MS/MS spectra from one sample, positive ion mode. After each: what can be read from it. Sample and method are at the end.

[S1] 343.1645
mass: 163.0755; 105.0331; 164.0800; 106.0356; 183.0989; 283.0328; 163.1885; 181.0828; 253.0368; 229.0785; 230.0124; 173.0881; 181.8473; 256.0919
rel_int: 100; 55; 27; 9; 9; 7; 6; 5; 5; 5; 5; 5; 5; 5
ion: C10H11O2+; C7H5O+; -; -; C10H15O3+; -; -; C10H13O3+; -; -; -; -; -; -
Interpretation: Tentative composition C19H23N2O4+. A better scan would help confirm this. It comes off at 1.6 min.

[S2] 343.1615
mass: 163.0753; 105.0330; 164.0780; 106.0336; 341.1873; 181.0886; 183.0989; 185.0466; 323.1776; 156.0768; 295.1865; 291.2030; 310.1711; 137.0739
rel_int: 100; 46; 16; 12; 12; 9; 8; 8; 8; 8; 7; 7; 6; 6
ion: C10H11O2+; C7H5O+; -; -; -; -; C10H15O3+; -; -; -; -; -; -; -
Interpretation: Tentative composition C19H23N2O4+. A better scan would help confirm this. It comes off at 1.6 min.

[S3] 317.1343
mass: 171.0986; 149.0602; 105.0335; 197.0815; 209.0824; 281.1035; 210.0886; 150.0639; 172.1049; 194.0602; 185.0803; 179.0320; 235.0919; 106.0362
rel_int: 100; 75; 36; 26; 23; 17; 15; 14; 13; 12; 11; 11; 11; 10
ion: C9H15O3+; C9H9O2+; C7H5O+; C10H13O4+; -; -; -; -; -; -; C9H13O4+; C9H7O4+; -; -
Interpretation: Tentative composition C18H21O5+. A better scan would help confirm this. It comes off at 2.1 min.

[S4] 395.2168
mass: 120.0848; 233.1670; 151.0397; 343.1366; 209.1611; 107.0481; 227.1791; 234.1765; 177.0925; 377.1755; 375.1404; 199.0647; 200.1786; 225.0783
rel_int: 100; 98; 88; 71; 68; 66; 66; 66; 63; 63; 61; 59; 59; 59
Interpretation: Tentative composition C21H27N6O2+. A better scan would help confirm this. It comes off at 3.1 min.

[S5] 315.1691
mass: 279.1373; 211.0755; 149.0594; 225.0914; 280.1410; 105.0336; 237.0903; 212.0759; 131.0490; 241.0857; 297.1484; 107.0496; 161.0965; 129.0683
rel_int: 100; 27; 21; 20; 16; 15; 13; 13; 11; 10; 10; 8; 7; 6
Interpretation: Reads as metal adduct ion. It comes off at 3.4 min.

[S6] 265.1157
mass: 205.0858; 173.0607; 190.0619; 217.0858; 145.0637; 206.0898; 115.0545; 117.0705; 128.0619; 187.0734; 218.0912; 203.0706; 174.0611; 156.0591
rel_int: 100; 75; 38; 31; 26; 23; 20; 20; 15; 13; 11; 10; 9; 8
ion: C12H13O3+ (CH4N2O lost); C11H9O2+ (C2H8N2O2 lost); -; -; C10H9O+; -; C9H7+; C9H9+; -; C12H11O2+ (CH6N2O2 lost); -; C12H11O3+ (CH6N2O lost); -; -
Interpretation: Tentative composition C13H17N2O4+. A better scan would help confirm this. It comes off at 3.6 min.

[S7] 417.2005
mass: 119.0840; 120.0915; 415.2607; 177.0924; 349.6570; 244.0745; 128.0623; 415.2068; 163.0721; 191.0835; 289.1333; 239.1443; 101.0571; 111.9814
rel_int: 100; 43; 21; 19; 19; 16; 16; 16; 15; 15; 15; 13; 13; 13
ion: -; -; -; -; -; -; -; -; C8H12NaO2+; -; -; C17H19O+; -; -
Interpretation: Tentative composition C25H30NaO4+. Another ion of the same compound would help confirm this. It comes off at 5.2 min.

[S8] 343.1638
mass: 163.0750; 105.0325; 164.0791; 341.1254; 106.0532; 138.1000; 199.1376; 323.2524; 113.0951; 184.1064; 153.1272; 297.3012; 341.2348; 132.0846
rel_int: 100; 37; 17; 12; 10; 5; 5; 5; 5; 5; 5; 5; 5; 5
ion: C10H11O2+; C7H5O+; -; -; -; -; -; -; C7H13O+; -; C10H17O+; -; -; -
Interpretation: Tentative composition C19H23N2O4+. A better scan would help confirm this. It comes off at 5.5 min.

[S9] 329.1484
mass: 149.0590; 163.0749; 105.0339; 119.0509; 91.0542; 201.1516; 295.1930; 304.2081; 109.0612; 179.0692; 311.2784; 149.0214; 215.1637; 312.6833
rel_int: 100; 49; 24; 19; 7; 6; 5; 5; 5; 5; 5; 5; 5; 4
ion: C9H9O2+; C10H11O2+; C7H5O+; -; C7H7+; -; -; -; C2H9N2O3+; C10H11O3+; -; C8H5O3+; -; -
Interpretation: Tentative composition C18H21N2O4+. A better scan would help confirm this. It comes off at 5.7 min.

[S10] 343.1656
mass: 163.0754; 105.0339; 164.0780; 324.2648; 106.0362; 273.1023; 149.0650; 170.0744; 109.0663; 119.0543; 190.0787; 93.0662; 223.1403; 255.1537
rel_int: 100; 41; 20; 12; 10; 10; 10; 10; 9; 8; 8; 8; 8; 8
ion: C10H11O2+; C7H5O+; -; -; -; C18H13N2O+ (CH10O3 lost); -; -; -; -; -; C2H9N2O2+; C12H19N2O2+; -
Interpretation: Tentative composition C19H23N2O4+. It comes off at 5.8 min.

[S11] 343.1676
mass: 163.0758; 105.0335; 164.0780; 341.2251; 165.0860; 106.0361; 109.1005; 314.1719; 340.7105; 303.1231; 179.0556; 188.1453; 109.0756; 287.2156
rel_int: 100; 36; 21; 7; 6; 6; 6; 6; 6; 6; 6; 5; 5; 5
ion: C10H11O2+; C7H5O+; -; -; C5H13N2O4+; -; C8H13+; -; -; -; -; -; C6H9N2+; -
Interpretation: Tentative composition C19H23N2O4+. A better scan would help confirm this. It comes off at 7.0 min.

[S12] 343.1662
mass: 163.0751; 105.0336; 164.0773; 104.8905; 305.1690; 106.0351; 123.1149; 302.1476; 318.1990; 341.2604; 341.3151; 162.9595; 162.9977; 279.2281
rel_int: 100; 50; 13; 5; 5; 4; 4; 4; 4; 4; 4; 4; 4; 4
ion: C10H11O2+; C7H5O+; -; -; -; -; C9H15+; -; -; -; -; -; -; -
Interpretation: Tentative composition C19H23N2O4+. A better scan would help confirm this. It comes off at 7.0 min.

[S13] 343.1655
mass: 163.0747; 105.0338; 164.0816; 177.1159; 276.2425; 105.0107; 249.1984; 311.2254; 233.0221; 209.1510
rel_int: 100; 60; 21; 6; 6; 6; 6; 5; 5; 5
ion: C10H11O2+; C7H5O+; -; -; -; -; -; -; -; -
Interpretation: Tentative composition C19H23N2O4+. A better scan would help confirm this. It comes off at 7.7 min.

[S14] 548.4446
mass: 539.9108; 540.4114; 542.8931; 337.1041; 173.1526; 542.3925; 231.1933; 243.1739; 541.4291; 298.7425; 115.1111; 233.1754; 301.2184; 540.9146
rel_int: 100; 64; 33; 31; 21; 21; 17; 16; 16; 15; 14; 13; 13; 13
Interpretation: Tentative composition C30H60NO7+. The selected precursor is its M+2 isotope peak. It comes off at 8.5 min.

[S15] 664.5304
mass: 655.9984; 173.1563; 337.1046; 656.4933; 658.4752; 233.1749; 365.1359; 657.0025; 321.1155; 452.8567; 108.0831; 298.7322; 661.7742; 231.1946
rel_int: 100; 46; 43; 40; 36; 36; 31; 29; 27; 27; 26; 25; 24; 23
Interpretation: Tentative composition C36H74NO9+. A better scan would help confirm this. It comes off at 9.3 min.

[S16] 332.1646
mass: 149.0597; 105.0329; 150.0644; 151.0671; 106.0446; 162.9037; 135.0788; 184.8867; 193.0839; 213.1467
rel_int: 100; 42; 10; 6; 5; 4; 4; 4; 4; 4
ion: C9H9O2+; C7H5O+; -; -; -; -; -; -; -; -
Interpretation: C16H27ClNO4+; most likely C16H23ClO4 as [M+NH4]+. No structure assigned. A better scan would help confirm this. It comes off at 9.7 min.
Structure candidates for C16H23ClO4 [M+NH4]+, most likely first: O=C(OCCOCCOCCCCCCl)c1ccccc1 (in silico): 0.15; none of these: 0.85

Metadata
Organism or sample type: Homo sapiens
Acquired on: maXis
Sample: material: skin swab
Dataset: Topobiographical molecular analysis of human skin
